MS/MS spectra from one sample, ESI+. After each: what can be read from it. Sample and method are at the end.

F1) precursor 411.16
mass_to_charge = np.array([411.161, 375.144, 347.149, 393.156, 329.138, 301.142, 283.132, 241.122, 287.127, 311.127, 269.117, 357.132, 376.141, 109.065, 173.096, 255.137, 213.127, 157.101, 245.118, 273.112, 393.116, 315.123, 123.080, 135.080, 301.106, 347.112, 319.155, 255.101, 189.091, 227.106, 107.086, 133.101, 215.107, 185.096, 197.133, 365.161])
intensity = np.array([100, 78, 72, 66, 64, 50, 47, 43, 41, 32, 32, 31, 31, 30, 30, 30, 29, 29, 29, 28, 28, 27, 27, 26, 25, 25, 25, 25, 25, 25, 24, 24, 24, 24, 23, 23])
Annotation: Reads as metal adduct ion. Eluted at 4.8 min.

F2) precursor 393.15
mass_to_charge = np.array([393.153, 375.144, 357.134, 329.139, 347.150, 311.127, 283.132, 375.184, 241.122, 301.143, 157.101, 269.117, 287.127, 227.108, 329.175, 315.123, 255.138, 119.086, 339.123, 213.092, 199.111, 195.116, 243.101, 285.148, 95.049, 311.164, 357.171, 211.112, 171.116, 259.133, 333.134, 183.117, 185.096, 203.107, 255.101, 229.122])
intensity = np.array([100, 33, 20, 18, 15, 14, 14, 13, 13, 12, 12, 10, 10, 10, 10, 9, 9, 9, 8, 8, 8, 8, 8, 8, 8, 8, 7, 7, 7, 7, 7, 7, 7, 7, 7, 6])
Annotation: Probably not a sample metabolite as such: calcium adduct ion, CaC15H31NO6S+. Eluted at 4.8 min.

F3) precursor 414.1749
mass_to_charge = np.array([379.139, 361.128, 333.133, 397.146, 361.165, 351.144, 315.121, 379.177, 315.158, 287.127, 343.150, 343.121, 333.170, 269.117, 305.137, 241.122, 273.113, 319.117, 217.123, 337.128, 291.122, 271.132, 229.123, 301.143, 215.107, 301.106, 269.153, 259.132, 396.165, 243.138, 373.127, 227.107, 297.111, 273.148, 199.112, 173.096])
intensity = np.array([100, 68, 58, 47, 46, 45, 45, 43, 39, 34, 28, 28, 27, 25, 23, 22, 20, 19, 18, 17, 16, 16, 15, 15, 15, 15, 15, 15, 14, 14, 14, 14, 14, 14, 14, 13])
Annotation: Unknown. Eluted at 4.8 min.

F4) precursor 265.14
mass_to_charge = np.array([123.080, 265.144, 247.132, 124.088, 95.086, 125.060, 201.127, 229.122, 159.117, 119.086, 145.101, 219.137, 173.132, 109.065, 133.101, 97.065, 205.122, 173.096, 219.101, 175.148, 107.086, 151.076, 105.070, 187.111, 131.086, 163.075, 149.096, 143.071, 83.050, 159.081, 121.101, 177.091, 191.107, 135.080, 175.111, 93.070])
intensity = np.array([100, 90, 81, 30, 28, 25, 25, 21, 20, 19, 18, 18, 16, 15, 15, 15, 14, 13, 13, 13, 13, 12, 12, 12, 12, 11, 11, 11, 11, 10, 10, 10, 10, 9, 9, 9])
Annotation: Low-mass fragments fit 143.071 C7H11O3+, 125.060 C7H9O2+, 123.080 C8H11O+, 121.101 C9H13+, 109.065 C7H9O+, 107.086 C8H11+, 97.065 C6H9O+, 95.086 C7H11+, 93.070 C7H9+, 83.050 C5H7O+. Eluted at 4.9 min.

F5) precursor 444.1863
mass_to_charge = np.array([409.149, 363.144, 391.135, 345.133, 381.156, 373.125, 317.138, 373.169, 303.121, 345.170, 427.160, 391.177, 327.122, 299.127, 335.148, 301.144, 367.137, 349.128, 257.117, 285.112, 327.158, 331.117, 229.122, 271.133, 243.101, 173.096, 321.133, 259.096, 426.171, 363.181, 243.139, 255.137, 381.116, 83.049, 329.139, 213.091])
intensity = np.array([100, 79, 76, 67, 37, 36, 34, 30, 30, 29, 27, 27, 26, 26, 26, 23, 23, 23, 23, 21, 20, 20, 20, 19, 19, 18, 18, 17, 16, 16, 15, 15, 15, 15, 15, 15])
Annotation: Low-mass fragments fit 83.049 C5H7O+. Eluted at 4.9 min.

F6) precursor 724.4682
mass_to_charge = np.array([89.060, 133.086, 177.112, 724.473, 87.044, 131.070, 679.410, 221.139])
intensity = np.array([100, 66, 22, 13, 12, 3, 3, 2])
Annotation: Low-mass fragments fit 133.086 C6H13O3+, 89.060 C4H9O2+, 87.044 C4H7O2+. Eluted at 4.9 min.

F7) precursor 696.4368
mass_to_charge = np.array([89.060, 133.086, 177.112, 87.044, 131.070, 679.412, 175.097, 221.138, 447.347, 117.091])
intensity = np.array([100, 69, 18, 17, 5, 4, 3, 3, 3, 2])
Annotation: Low-mass fragments fit 133.086 C6H13O3+, 89.060 C4H9O2+, 87.044 C4H7O2+. Eluted at 4.9 min.

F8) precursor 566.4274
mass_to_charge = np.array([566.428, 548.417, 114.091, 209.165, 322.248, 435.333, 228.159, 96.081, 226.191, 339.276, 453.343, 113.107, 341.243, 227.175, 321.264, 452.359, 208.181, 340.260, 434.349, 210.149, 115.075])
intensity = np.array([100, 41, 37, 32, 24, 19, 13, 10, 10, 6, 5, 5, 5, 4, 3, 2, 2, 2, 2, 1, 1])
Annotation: Low-mass fragments fit 114.091 C6H12NO+, 113.107 C6H13N2+, 96.081 C6H10N+. Eluted at 4.9 min.

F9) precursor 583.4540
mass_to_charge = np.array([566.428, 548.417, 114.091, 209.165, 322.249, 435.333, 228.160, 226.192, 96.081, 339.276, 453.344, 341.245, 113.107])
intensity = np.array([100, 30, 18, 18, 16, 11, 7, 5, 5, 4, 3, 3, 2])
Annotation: Low-mass fragments fit 114.091 C6H12NO+. Eluted at 4.9 min.

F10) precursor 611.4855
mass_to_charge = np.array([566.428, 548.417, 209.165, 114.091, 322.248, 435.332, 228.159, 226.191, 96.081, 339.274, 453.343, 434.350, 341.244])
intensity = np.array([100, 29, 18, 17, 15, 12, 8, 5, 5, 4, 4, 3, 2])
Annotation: Low-mass fragments fit 114.091 C6H12NO+. Eluted at 4.9 min.

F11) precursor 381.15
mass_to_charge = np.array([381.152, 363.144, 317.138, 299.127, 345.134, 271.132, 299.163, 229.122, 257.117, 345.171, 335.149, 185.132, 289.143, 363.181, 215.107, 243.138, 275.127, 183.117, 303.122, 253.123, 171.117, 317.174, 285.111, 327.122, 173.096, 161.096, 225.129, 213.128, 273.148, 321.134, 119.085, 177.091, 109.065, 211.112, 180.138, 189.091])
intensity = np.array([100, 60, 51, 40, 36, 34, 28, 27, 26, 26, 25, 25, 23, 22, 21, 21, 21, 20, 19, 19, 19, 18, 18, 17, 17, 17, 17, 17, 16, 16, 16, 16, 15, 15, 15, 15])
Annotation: Low-mass fragments fit 171.117 C13H15+, 119.085 C9H11+, 109.065 C7H9O+. Eluted at 4.9 min.

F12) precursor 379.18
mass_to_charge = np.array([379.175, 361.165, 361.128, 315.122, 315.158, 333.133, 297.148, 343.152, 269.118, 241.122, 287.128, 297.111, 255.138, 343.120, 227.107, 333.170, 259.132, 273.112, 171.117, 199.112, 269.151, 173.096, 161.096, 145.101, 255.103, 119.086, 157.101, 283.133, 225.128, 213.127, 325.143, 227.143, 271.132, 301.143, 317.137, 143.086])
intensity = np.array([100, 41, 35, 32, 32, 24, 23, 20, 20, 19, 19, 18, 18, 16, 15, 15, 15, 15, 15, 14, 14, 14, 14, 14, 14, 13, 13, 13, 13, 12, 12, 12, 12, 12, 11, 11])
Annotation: Low-mass fragments fit 171.117 C13H15+, 157.101 C12H13+, 145.101 C11H13+, 143.086 C11H11+, 119.086 C9H11+. Eluted at 5.0 min.

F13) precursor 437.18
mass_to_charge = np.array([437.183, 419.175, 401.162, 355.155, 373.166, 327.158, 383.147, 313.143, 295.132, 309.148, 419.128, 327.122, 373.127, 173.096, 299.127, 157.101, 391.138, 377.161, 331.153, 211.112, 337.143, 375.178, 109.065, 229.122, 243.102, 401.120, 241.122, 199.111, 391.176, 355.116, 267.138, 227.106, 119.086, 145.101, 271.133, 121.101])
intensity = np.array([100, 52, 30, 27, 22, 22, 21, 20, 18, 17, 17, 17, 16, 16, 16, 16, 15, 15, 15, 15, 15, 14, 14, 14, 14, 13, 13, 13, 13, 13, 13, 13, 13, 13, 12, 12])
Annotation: Low-mass fragments fit 157.101 C12H13+, 145.101 C11H13+, 121.101 C9H13+, 119.086 C9H11+, 109.065 C7H9O+. Eluted at 5.0 min.

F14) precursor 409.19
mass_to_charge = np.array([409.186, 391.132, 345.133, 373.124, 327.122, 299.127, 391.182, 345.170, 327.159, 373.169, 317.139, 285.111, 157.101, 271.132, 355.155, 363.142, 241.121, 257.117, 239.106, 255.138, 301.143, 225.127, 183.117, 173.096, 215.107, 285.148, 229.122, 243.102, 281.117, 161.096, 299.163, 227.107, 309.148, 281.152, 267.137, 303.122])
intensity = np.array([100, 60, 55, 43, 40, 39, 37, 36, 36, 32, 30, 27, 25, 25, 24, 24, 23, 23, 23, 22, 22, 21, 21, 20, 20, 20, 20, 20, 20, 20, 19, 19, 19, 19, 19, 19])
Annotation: Probably not a sample metabolite as such: calcium adduct ion, CaC17H36NO5Cl+. Eluted at 5.0 min.

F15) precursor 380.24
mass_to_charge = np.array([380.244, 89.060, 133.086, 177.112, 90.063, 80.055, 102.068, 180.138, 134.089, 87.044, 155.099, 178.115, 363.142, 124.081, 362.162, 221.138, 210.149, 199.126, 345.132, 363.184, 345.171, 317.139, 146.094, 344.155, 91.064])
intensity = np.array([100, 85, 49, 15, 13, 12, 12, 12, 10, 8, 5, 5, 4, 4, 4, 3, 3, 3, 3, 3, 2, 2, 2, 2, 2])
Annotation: Low-mass fragments fit 133.086 C6H13O3+, 89.060 C4H9O2+, 87.044 C4H7O2+. Eluted at 5.0 min.

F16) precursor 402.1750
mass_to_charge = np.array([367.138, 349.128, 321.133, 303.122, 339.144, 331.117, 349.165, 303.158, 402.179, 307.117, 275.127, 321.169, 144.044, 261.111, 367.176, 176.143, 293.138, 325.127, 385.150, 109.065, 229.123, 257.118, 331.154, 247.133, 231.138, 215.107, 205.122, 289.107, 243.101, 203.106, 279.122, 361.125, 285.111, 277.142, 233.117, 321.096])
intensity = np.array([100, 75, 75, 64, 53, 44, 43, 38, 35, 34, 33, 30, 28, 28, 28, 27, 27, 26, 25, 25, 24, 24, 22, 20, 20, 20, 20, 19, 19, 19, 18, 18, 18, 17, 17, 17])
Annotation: Low-mass fragments fit 109.065 C7H9O+. Eluted at 5.0 min.

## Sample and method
Source given for the study: environmental samples
MS platform: Q Exactive
Study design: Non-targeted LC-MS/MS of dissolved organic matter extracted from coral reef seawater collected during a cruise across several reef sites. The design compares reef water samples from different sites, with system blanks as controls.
This injection: material: coral reef seawater dissolved organic matter; extract: PPL solid phase extraction; setting: coral reef
Dataset: Coral Reef DOM - HRAMP
